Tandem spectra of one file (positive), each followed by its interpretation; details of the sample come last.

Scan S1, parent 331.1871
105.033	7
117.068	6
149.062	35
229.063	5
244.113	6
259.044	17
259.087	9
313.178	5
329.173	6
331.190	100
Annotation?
Ion formula probably C18H28NaO4+. RT = 5.4 min

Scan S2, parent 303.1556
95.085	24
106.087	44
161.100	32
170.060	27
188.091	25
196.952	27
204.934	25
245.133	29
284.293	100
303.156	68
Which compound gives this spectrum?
Ion formula probably C16H24NaO4+. A better scan would help confirm this. RT = 5.5 min

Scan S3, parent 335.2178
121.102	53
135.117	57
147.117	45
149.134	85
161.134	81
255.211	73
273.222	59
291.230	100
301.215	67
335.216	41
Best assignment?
Ion formula probably C18H32NaO4+. A better scan would help confirm this. RT = 5.5 min

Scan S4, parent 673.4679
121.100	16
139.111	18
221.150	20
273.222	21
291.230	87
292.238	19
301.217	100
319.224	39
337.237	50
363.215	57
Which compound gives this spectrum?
Ion formula C40H65O8+; adduct and structure open. A better scan would help confirm this. RT = 5.5 min

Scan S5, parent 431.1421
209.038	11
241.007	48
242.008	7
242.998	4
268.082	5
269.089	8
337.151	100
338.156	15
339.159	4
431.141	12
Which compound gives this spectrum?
Ion formula probably C20H28N2NaO3S2+. RT = 5.6 min

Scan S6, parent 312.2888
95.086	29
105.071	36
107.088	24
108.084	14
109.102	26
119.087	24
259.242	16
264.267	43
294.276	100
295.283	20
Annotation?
Ion formula C19H38NO2+; adduct and structure open. A better scan would help confirm this. RT = 5.6 min

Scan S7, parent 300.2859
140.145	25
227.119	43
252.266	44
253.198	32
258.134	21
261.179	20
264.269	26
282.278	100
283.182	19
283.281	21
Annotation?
Formula: undetermined. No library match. RT = 5.7 min

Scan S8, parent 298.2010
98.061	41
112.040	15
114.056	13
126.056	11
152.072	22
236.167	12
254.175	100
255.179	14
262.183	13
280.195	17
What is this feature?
Fragments with one fitting formula: 152.072 C8H10NO2+, 126.056 C6H8NO2+. Formula: undetermined. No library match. RT = 5.8 min

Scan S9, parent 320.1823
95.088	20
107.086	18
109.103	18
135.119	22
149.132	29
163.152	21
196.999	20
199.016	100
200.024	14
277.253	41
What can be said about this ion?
Ion formula C16H27NNaO4+; adduct and structure open. Another ion of the same compound would help confirm this. Much of the strong signal is not assigned to this ion. RT = 5.8 min

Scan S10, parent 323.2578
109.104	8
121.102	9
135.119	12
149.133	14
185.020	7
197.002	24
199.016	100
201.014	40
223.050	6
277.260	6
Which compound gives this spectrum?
Ion formula probably C20H35O3+. Much of the strong signal is not assigned to this ion. RT = 5.8 min

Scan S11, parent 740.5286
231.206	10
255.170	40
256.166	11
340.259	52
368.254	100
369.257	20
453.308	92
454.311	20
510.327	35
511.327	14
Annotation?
Ion C37H70N7O8+, likely [M+H]+ of C37H69N7O8; structure open. RT = 5.8 min.
Peak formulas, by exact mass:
  255.170 C13H23N2O3+
  256.166 C12H22N3O3+
  340.259 C18H34N3O3+
  453.308 C23H41N4O5+

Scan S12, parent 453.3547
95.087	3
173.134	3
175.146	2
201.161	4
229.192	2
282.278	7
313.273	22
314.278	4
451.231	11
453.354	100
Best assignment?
Fragments with one fitting formula: 173.134 C13H17+, 95.087 C7H11+. Formula: undetermined. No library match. RT = 6.0 min

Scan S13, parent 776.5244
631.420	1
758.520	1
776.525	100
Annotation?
[M+Na]+ of C38H71N7O8; a weak lead is Hypocrin NPDG C, CCCCCCCC(=O)NC(C)(C)C(=O)NCC(=O)NC(CC(C)C)C(=O)NC(C)(C)C(=O)NCC(=O)NC(C(=O)NC(CO)CC(C)C)C(C)CC or something close to it. Likely class: Polypeptides. Another ion of the same compound would help confirm this. RT = 6.0 min.
Peak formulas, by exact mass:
  758.520 C38H69N7NaO7+
  776.525 precursor

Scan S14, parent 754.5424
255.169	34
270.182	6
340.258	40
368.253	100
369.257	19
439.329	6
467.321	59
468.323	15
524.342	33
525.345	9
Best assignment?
[M+H]+ of C38H71N7O8; a weak lead is Hypocrin NPDG C, CCCCCCCC(=O)NC(C)(C)C(=O)NCC(=O)NC(CC(C)C)C(=O)NC(C)(C)C(=O)NCC(=O)NC(C(=O)NC(CO)CC(C)C)C(C)CC or something close to it. Likely class: Polypeptides. RT = 6.0 min.
Peak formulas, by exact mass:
  255.169 C11H21N5O2+•
  270.182 C13H24N3O3+

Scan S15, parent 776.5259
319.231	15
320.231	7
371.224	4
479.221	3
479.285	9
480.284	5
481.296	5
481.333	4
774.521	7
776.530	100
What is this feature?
[M+Na]+ of C38H71N7O8; a weak lead is Hypocrin NPDG C, CCCCCCCC(=O)NC(C)(C)C(=O)NCC(=O)NC(CC(C)C)C(=O)NC(C)(C)C(=O)NCC(=O)NC(C(=O)NC(CO)CC(C)C)C(C)CC or something close to it. Another ion of the same compound would help confirm this. RT = 6.0 min.
Peak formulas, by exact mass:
  319.231 C23H29N+•
  479.221 C19H32N6NaO7+
  480.284 C23H38N5O6+
  481.333 C20H45N6O7+
  776.530 precursor

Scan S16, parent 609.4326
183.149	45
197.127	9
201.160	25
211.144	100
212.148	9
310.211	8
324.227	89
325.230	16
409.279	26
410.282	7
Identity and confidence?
Ion C31H57N6O6+, likely [M+H]+ of C31H56N6O6; structure open. RT = 6.1 min.
Structure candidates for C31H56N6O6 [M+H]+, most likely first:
  CCC(C)C(NC(=O)C1CCCN1)C(=O)NC(CC(C)C)C(=O)NC(C)(C)C(=O)N1CCCC1C(=O)NC(CO)C(C)C, p=0.13
  none of these, p=0.87
Peak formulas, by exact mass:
  183.149 C10H19N2O+
  201.160 C10H21N2O2+
  211.144 C11H19N2O2+

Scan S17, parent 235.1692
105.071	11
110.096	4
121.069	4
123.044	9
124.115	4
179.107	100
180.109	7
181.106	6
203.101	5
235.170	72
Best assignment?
Ion C15H23O2+, likely [M+H]+ of C15H22O2; structure open. A better scan would help confirm this. RT = 6.1 min.
Structure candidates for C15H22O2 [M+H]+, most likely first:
  CCc1ccc(C(=O)OC(CC)C(C)C)cc1, p=0.15
  none of these, p=0.85
Peak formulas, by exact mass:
  123.044 C7H7O2+
  179.107 C11H15O2+
  235.170 precursor

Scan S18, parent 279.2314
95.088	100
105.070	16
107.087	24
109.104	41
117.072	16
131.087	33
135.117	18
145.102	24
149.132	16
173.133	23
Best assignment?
Ion formula C18H31O2+; adduct and structure open. A better scan would help confirm this. Much of the strong signal is not assigned to this ion. RT = 6.1 min

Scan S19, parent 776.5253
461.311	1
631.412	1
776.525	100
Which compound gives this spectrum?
[M+Na]+ of C38H71N7O8; a weak lead is Hypocrin NPDG C, CCCCCCCC(=O)NC(C)(C)C(=O)NCC(=O)NC(CC(C)C)C(=O)NC(C)(C)C(=O)NCC(=O)NC(C(=O)NC(CO)CC(C)C)C(C)CC or something close to it. Another ion of the same compound would help confirm this. RT = 6.1 min

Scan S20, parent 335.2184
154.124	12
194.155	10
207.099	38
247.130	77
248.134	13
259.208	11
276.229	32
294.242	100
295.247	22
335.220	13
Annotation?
Ion formula C18H32NaO4+; adduct and structure open. RT = 6.2 min

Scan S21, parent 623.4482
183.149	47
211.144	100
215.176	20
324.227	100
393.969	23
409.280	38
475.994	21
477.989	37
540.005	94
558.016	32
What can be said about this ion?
[M+H]+ of C32H58N6O6; a weak lead is CCC(C)C(NC(=O)C1CCCN1)C(=O)NC(CC(C)C)C(=O)NC(C)(C)C(=O)N1CCCC1C(=O)NC(CO)CC(C)C or something close to it. RT = 6.2 min

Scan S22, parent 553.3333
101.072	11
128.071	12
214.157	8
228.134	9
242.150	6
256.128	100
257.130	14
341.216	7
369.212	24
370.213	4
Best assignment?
Fragments with one fitting formula: 128.071 C6H10NO2+, 101.072 C4H9N2O+. Formula: undetermined. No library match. RT = 6.2 min

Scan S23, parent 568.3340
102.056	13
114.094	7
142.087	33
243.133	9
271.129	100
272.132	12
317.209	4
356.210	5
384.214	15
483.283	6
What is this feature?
Fragments with one fitting formula: 142.087 C7H12NO2+, 102.056 C4H8NO2+. Formula: undetermined. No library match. RT = 6.3 min

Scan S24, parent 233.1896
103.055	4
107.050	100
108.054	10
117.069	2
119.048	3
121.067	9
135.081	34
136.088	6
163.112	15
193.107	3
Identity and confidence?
Ion formula probably C16H25O+. A better scan would help confirm this. RT = 6.3 min

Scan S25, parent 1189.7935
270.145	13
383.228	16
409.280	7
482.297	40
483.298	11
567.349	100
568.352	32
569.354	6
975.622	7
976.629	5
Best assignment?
Ion formula probably C59H105N12O13+. Much of the strong signal is not assigned to this ion. RT = 6.4 min

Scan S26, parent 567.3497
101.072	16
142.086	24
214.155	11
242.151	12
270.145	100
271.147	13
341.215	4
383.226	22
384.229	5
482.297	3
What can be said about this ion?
Fragments with one fitting formula: 101.072 C4H9N2O+. Ranked ion formulas (unconfirmed): C27H47N6O7+ (86% of fragment height). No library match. RT = 6.4 min

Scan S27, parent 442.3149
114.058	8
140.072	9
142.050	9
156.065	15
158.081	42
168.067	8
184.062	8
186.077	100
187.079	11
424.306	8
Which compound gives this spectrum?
Ion formula probably C24H44NO6+. RT = 6.4 min.
Peak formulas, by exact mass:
  140.072 C7H10NO2+
  142.050 C6H8NO3+
  156.065 C7H10NO3+
  158.081 C7H12NO3+
  168.067 C8H10NO3+
  184.062 C8H10NO4+
  186.077 C8H12NO4+
  424.306 C24H42NO5+

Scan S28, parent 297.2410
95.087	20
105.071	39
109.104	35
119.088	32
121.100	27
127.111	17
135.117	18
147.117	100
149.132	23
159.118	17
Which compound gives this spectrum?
Ion C18H33O3+, likely [M+H]+ of C18H32O3; structure open. RT = 6.5 min.
Peak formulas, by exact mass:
  95.087 C7H11+
  105.071 C8H9+
  127.111 C8H15O+
  135.117 C10H15+
  147.117 C11H15+
  149.132 C11H17+
  159.118 C12H15+

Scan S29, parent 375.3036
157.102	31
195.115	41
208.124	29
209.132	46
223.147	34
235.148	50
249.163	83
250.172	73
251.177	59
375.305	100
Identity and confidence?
Ion formula probably C28H39+. Another ion of the same compound would help confirm this. RT = 6.6 min

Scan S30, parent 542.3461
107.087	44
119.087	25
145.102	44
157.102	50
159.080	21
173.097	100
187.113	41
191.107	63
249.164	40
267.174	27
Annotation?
Ion formula probably C32H48NO6+. A better scan would help confirm this. RT = 6.6 min.
Peak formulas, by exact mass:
  145.102 C11H13+
  157.102 C12H13+
  159.080 C11H11O+
  173.097 C12H13O+
  187.113 C13H15O+
  191.107 C12H15O2+
  249.164 C19H21+
  267.174 C19H23O+

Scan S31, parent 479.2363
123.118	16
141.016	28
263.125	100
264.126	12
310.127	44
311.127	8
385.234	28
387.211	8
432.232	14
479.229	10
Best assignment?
Ion C22H36N2NaO8+, likely [M+Na]+ of C22H36N2O8; structure open. RT = 6.7 min.
Peak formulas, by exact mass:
  141.016 C4H6NaO4+
  310.127 C13H21NNaO6+
  385.234 C19H33N2O6+
  387.211 C16H32N2NaO7+

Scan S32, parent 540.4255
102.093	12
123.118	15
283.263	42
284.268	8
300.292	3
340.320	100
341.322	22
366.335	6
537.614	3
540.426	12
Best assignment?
Ion C31H58NO6+, likely [M+H]+ of C31H57NO6; structure open. Likely class: Fatty Acyls. RT = 6.8 min.
Structure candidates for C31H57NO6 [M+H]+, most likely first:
  CCCCCCCCCCCCCCCC(=O)OCCN1C(C)(C)CC(OC(=O)CCC(=O)O)CC1(C)C (in silico), p=0.23
  none of these, p=0.77
Peak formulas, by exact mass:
  123.118 C9H15+
  283.263 C18H35O2+
  340.320 C21H42NO2+
  540.426 precursor

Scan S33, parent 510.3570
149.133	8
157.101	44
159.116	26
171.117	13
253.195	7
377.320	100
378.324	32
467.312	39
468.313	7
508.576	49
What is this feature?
Ion formula probably C32H48NO4+. A better scan would help confirm this. RT = 6.8 min.
Peak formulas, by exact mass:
  149.133 C11H17+
  157.101 C12H13+
  171.117 C13H15+
  253.195 C19H25+
  377.320 C28H41+

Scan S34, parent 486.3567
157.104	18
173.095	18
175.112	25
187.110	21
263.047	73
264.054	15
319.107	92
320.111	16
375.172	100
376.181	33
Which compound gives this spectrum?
Formula: undetermined. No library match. RT = 6.8 min

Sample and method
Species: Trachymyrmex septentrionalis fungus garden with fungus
Acquired on: maXis
Strain: JKS1884
Extract: dichloromethane-methanol 2:1
Method: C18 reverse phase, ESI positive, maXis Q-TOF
Material: fungus garden
Dataset: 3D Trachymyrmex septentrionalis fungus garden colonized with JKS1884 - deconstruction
